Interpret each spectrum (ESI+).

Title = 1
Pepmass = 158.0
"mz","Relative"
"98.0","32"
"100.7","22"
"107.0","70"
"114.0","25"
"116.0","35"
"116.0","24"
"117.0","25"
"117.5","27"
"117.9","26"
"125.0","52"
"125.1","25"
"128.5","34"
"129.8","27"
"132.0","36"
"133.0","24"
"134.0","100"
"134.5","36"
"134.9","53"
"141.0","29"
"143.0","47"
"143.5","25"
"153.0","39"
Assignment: Reads as inorganic or metal-containing ion. A better scan would help confirm this. Confidence 0.66. Retention time: 1.3 min.

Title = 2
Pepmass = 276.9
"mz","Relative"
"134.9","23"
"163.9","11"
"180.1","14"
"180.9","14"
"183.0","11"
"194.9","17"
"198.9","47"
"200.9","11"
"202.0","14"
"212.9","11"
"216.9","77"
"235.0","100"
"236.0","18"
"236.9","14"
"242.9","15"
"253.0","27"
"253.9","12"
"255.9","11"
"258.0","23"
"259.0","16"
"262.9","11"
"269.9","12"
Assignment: Reads as inorganic or metal-containing ion. A better scan would help confirm this. Confidence 0.68. Retention time: 4.2 min.

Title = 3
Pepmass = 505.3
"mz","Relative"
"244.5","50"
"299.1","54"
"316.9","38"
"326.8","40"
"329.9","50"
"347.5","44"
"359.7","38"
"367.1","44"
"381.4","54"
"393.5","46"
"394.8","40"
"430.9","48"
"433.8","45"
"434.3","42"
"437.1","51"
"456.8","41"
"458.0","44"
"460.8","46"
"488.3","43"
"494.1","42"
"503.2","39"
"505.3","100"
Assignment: Tentative composition C26H49O9+. The call may need more than this one scan. Retention time: 3.2 min.

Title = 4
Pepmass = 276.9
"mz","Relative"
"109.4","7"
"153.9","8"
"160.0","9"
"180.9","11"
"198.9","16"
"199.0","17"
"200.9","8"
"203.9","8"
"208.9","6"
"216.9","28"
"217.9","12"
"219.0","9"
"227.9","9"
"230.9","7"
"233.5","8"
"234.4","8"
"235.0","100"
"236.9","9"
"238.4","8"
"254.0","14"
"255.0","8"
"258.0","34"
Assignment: Reads as inorganic or metal-containing ion. A better scan would help confirm this. Confidence 0.66. Retention time: 4.4 min.

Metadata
Species named by the depositors: Montastraea annularis
Acquired on: maXis
Method: maXis
Title: M annularis microbial community isolates
